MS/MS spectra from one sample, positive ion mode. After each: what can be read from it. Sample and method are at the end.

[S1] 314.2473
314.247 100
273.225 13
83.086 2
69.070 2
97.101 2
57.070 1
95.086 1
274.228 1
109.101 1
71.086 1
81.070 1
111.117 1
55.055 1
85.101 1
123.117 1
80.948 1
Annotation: Tentative composition C21H32NO+. This scan alone may not settle the call. Eluted at 4.9 min.

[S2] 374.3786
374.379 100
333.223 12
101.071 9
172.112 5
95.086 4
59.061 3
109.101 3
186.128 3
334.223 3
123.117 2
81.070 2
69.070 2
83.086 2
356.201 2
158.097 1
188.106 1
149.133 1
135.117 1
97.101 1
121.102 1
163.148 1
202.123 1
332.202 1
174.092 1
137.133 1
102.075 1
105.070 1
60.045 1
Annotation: Low-mass fragments fit 172.112 C12H14N+, 101.071 C4H9N2O+, 95.086 C7H11+. No formula scored well. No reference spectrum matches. Eluted at 4.8 min.

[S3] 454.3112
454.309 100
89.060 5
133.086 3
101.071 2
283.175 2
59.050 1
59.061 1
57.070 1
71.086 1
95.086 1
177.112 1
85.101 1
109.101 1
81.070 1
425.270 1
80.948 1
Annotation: Low-mass fragments fit 101.071 C4H9N2O+, 89.060 C4H9O2+, 59.050 C3H7O+. Formula candidates: C20H44N3O8+, score 0.19. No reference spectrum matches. Eluted at 4.6 min.

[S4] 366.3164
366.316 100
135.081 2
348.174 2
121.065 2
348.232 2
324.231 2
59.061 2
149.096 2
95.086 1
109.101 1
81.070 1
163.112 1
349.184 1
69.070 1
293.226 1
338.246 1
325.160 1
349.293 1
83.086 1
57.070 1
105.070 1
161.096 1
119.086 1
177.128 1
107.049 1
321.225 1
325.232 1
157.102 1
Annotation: Low-mass fragments fit 149.096 C10H13O+, 95.086 C7H11+, 59.061 C2H7N2+. No formula scored well. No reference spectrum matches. Eluted at 4.5 min.

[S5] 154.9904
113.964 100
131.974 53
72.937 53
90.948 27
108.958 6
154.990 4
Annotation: Likely inorganic or metal-containing ion. Eluted at 4.6 min.

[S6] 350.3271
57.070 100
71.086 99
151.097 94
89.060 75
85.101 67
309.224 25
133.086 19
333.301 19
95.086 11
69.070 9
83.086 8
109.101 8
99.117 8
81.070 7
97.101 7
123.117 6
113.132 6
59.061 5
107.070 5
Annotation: Neutral losses: NH3 to 333.301. Fragment formulas: 71.086 C5H11+, 57.070 C4H9+. [M+NH4]+ of C19H40O4; a weak lead is 2-[2-(2-tridecoxyethoxy)ethoxy]ethanol, CCCCCCCCCCCCCOCCOCCOCCO or something close to it. Likely class: Organooxygen compounds. Eluted at 4.9 min.
Ranked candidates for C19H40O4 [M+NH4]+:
0.56 2-[2-(2-tridecoxyethoxy)ethoxy]ethanol, CCCCCCCCCCCCCOCCOCCOCCO
0.07 2-[2-[2-(11-methyldodecoxy)ethoxy]ethoxy]ethanol, CC(C)CCCCCCCCCCOCCOCCOCCO
0.37 something else

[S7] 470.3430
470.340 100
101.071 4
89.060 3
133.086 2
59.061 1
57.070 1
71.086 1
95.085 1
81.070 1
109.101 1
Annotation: Low-mass fragments fit 101.071 C4H9N2O+, 89.060 C4H9O2+, 59.061 C2H7N2+. No formula scored well. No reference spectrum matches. Eluted at 4.9 min.

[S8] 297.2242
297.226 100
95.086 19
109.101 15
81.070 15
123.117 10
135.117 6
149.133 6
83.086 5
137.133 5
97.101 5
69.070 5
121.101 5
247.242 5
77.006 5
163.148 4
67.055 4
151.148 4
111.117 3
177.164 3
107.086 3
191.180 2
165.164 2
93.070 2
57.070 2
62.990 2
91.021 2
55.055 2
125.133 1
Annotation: Low-mass fragments fit 109.101 C8H13+, 95.086 C7H11+, 81.070 C6H9+. Formula candidates: C18H33OS+, score 0.32. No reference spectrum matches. Eluted at 4.8 min.

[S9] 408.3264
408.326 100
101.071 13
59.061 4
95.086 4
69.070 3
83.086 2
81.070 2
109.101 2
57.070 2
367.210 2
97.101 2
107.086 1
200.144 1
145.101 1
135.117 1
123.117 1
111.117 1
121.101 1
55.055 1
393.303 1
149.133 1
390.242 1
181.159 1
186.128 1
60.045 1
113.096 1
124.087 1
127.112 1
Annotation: Low-mass fragments fit 101.071 C4H9N2O+, 95.086 C7H11+, 59.061 C2H7N2+. No formula scored well. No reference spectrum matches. Eluted at 4.6 min.

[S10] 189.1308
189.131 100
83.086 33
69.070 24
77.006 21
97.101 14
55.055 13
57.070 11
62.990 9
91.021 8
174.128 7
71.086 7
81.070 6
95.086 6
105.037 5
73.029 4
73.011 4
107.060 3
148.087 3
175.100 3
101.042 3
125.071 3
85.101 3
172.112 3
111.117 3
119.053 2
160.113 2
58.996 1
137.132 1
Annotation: Main product ions: 97.101 C7H13+, 83.086 C6H11+, 77.006 C2H5OS+, 69.070 C5H9+. Ion C10H21OS+, likely [M+H]+ of C10H20OS; structure open. Eluted at 5.0 min.

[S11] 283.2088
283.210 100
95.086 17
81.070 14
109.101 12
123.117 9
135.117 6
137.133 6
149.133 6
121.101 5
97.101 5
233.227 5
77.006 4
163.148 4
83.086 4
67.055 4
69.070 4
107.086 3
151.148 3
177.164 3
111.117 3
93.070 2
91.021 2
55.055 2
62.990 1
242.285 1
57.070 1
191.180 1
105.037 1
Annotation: Fragments: 137.133 C10H17+, 135.117 C10H15+, 123.117 C9H15+, 109.101 C8H13+, 95.086 C7H11+, 81.070 C6H9+. Tentative composition C17H31OS+. Eluted at 4.6 min.

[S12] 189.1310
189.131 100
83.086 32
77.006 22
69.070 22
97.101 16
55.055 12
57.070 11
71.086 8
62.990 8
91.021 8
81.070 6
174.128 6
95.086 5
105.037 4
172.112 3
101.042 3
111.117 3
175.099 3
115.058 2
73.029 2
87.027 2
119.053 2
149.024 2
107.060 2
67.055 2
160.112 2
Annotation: Fragment formulas: 97.101 C7H13+, 83.086 C6H11+, 77.006 C2H5OS+, 69.070 C5H9+, 57.070 C4H9+, 55.055 C4H7+. Ion C10H21OS+, likely [M+H]+ of C10H20OS; structure open. Eluted at 4.7 min.

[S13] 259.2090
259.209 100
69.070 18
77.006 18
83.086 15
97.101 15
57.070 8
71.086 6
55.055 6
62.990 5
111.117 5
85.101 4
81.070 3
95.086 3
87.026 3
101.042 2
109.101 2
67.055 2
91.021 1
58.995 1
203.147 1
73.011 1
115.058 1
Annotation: Fragments: 83.086 C6H11+, 77.006 C2H5OS+, 69.070 C5H9+. Tentative composition C15H31OS+. Eluted at 4.8 min.
Ranked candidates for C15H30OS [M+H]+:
0.10 1-sulfinylpentadecane, CCCCCCCCCCCCCCC=S=O
0.90 something else

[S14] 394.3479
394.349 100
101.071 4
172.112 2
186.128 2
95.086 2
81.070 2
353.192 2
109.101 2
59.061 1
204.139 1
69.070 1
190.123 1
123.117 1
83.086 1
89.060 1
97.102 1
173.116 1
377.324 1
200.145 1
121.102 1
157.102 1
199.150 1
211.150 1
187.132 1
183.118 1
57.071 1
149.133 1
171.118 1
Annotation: Low-mass fragments fit 172.112 C12H14N+, 101.071 C4H9N2O+, 95.086 C7H11+. No formula scored well. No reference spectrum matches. Eluted at 4.6 min.

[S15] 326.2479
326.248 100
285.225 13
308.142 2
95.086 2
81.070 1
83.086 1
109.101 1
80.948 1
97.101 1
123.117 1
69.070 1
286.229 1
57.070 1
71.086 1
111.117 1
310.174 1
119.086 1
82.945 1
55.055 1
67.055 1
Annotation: Assigned ions: 95.086 C7H11+, 83.086 C6H11+, 81.070 C6H9+. Tentative composition C22H32NO+. Eluted at 4.8 min.

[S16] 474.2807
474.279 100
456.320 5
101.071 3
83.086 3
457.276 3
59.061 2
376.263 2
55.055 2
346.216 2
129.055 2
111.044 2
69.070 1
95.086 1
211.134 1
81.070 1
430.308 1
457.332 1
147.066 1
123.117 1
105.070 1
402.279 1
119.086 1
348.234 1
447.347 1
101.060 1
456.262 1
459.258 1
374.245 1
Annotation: Low-mass fragments fit 101.071 C4H9N2O+, 83.086 C6H11+, 59.061 C2H7N2+. No formula scored well. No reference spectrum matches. Eluted at 4.5 min.

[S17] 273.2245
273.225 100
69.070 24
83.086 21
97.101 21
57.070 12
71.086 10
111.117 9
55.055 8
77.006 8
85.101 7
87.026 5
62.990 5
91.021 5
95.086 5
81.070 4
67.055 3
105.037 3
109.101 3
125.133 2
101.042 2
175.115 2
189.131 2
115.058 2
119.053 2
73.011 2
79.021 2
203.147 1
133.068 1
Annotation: Formula candidates: C16H33OS+, score 0.59. The first would be C16H32OS as [M+H]+. Under C16H33OS+: assigned ions: 97.101 C7H13+, 83.086 C6H11+, 69.070 C5H9+, 57.070 C4H9+. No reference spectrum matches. Eluted at 4.9 min.

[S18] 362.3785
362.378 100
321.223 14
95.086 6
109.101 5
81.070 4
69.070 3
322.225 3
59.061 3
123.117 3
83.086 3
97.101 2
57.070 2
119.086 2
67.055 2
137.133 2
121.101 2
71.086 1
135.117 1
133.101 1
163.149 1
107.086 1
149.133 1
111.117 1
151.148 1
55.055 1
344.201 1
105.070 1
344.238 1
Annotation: Fragment formulas: 109.101 C8H13+, 95.086 C7H11+, 81.070 C6H9+, 69.070 C5H9+. Tentative composition C25H48N+. Eluted at 4.9 min.

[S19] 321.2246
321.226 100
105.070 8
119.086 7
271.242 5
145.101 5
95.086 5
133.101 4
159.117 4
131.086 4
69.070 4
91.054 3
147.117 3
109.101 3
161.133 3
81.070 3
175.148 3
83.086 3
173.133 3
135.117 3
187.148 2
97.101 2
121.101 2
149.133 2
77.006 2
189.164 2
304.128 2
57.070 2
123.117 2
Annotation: Formula candidates: C20H33OS+, score 0.83. Under C20H33OS+: fragments: 271.242 C20H31+, 145.101 C11H13+, 119.086 C9H11+, 105.070 C8H9+. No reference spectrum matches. Eluted at 4.8 min.

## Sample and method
Source given for the study: environmental samples
Instrument: Q Exactive
Preparation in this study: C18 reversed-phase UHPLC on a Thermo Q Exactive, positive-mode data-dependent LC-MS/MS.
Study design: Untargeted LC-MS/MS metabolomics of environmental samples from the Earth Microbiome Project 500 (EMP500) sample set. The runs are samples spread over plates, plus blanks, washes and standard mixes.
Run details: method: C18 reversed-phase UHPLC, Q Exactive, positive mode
Title: EMP 500 Metabolomics
Tags: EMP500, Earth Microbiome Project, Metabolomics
